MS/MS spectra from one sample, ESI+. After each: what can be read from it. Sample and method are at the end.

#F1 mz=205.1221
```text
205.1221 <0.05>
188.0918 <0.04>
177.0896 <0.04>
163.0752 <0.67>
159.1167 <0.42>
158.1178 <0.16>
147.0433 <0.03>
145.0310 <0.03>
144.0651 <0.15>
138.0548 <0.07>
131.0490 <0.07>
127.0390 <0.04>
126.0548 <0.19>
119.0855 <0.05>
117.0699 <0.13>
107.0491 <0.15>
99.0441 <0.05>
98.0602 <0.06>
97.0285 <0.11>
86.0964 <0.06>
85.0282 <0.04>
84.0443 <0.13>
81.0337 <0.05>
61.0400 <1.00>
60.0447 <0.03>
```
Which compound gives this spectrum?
Composition C13H17O2+; not identified further. Much of the strong signal is not assigned to this ion. It comes off at 7 s.

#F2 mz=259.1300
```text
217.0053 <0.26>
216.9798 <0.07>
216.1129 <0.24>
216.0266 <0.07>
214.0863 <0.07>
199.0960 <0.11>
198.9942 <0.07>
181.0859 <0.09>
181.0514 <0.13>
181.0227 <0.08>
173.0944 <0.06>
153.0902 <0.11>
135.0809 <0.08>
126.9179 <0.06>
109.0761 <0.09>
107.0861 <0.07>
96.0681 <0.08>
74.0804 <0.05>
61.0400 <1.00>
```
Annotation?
Formula candidates: C12H15N6O+, score 0.53. Assuming C12H15N6O+: assigned ions: 109.0761 C6H9N2+, 107.0861 C8H11+. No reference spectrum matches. It comes off at 14 s.

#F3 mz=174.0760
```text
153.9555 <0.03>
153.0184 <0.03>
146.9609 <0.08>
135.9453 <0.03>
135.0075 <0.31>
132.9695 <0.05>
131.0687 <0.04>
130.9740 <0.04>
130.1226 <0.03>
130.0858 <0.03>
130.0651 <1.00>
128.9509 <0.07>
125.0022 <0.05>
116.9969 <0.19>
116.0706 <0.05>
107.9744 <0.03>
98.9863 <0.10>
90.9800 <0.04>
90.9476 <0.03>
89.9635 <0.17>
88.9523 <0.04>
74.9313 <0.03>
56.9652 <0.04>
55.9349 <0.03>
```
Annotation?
Best ion formula, uncertain: C7H12NO4+. Another ion of the same compound would help confirm this. Much of the strong signal is not assigned to this ion. It comes off at 71 s.

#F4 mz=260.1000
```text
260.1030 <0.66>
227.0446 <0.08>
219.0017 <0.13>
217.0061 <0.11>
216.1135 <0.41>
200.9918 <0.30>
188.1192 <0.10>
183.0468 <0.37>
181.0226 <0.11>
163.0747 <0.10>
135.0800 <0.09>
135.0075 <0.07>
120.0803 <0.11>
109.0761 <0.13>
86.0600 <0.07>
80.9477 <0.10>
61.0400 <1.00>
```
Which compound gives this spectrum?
Small ions: 120.0803 C8H10N+, 109.0761 C6H9N2+, 86.0600 C4H8NO+. Formula: undetermined. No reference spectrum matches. It comes off at 74 s.

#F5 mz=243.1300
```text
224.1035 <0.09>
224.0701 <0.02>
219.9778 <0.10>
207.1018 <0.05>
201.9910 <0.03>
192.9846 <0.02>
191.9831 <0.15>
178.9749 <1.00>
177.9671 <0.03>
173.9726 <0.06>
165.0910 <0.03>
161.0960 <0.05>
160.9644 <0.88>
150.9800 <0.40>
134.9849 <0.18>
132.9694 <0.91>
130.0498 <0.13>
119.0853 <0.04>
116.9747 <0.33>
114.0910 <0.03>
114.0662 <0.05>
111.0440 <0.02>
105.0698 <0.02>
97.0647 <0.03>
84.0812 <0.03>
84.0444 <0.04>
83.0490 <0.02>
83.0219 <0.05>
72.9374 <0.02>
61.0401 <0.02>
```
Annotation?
Formula: undetermined. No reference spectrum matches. It comes off at 121 s.

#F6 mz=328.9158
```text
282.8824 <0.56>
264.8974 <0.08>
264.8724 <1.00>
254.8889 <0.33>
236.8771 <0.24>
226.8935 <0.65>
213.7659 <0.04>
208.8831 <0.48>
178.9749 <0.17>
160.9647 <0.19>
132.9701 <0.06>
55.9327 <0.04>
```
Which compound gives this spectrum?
Likely inorganic or metal-containing ion. Estimated probability 0.80. It comes off at 140 s.

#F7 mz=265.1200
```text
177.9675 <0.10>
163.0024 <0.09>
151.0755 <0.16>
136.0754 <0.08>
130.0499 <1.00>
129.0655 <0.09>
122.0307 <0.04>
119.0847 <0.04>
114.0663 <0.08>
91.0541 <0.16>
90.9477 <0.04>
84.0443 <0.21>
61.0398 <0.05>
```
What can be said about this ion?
Small ions: 130.0499 C5H8NO3+, 129.0655 C5H9N2O2+, 91.0541 C7H7+, 84.0443 C4H6NO+. Formula: undetermined. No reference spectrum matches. It comes off at 140 s.

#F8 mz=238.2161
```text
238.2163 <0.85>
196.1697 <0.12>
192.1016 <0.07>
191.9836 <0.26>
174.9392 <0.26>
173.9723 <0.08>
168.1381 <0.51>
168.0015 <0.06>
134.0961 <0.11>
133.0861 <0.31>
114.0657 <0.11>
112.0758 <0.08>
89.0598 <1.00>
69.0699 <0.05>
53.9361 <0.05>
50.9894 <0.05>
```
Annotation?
Losses from the precursor: C3H6 to 196.1697. Small ions: 168.1381 C10H18NO+, 112.0758 C6H10NO+, 69.0699 C5H9+. Formula: undetermined. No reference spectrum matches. It comes off at 160 s.

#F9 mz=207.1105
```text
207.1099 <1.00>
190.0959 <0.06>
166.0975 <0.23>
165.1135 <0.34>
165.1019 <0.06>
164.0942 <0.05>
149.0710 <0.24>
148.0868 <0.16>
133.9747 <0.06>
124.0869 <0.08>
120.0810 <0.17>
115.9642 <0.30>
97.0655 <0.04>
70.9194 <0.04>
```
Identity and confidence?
Best ion formula, uncertain: C9H16N2NaO2+. Another ion of the same compound would help confirm this. It comes off at 163 s.

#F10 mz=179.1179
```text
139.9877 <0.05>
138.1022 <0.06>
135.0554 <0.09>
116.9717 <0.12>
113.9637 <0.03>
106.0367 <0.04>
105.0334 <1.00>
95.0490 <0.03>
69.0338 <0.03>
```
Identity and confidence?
Best ion formula, uncertain: C10H15N2O+. Class: Benzene and substituted derivatives. Estimated probability 0.86. It comes off at 166 s.
Fragment ions: 105.0334: C7H5O+ loss of C3H10N2; 135.0554: C7H7N2O+ loss of C3H8

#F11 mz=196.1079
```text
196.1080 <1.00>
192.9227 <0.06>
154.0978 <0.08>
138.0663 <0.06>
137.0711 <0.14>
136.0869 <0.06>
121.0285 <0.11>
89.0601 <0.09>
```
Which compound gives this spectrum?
Likely formula C9H13N3O2 ([M+H]+, ion C9H14N3O2+). Estimated probability 0.85. It comes off at 193 s.
Fragment ions: 121.0285: C7H5O2+ loss of C2H9N3; 136.0869: C7H10N3+ loss of C2H4O2; 137.0711: C7H9N2O+ loss of C2H5NO; 138.0663: C6H8N3O+ loss of C3H6O; 154.0978: C7H12N3O+ loss of C2H2O; 196.1080: C9H14N3O2+ (precursor)

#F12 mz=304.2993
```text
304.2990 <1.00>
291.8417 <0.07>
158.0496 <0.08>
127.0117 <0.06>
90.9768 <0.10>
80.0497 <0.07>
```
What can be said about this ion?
Best ion formula, uncertain: C21H38N+. It comes off at 196 s.

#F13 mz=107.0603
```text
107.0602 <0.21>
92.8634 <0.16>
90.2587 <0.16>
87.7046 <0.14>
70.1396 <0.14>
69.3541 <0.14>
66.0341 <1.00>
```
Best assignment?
Composition C6H7N2+; not identified further. A better scan would help confirm this. Estimated probability 0.96. It comes off at 204 s.
Fragment ions: 66.0341: C4H4N+ loss of C2H3N; 107.0602: C6H7N2+ (precursor)

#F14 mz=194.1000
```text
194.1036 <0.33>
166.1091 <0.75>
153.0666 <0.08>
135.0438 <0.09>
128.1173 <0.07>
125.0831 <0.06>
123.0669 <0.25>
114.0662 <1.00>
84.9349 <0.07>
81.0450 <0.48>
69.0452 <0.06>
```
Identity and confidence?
Small ions: 114.0662 C4H8N3O+, 81.0450 C4H5N2+, 69.0452 C3H5N2+. Formula: undetermined. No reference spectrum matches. It comes off at 204 s.

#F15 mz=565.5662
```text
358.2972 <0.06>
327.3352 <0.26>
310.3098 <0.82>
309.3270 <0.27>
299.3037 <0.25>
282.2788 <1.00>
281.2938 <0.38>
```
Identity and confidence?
[M+H]+ of C36H72N2O2; a weak lead is N-[2-(hexadecanoylamino)ethyl]octadecanamide, CCCCCCCCCCCCCCCCCC(=O)NCCNC(=O)CCCCCCCCCCCCCCC or something close to it. Class: Fatty Acyls. Estimated probability 0.52. It comes off at 228 s.
Fragment ions: 281.2938: C18H37N2+; 282.2788: C18H36NO+; 309.3270: C20H41N2+; 310.3098: C20H40NO+
Chance of each structure for C36H72N2O2 [M+H]+: 43% N-[2-(hexadecanoylamino)ethyl]octadecanamide, CCCCCCCCCCCCCCCCCC(=O)NCCNC(=O)CCCCCCCCCCCCCCC; 57% none of these

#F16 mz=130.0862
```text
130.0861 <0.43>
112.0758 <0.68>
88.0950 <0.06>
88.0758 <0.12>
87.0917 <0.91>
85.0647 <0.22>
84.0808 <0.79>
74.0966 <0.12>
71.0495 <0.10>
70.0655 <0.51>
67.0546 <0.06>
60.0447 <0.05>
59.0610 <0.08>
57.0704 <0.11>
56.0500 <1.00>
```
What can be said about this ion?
Likely formula C6H11NO2 ([M+H]+, ion C6H12NO2+). Estimated probability 0.86. It comes off at 238 s.
Fragment ions: 56.0500: C3H6N+ loss of C3H6O2; 57.0704: C4H9+ loss of C2H3NO2; 60.0447: C2H6NO+ loss of C4H6O; 67.0546: C5H7+ loss of CH5NO2; 70.0655: C4H8N+ loss of C2H4O2; 71.0495: C4H7O+ loss of C2H5NO; 74.0966: C4H12N+ loss of C2O2; 84.0808: C5H10N+ loss of CH2O2; 85.0647: C5H9O+ loss of CH3NO; 88.0758: C4H10NO+ loss of C2H2O; 112.0758: C6H10NO+ loss of H2O; 130.0861: C6H12NO2+ (precursor)

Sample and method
MS platform: Q Exactive
Method: C18 RP-UHPLC positive mode, Q Exactive
Run type: blank
Title: SEED Grants - - Urine
MassIVE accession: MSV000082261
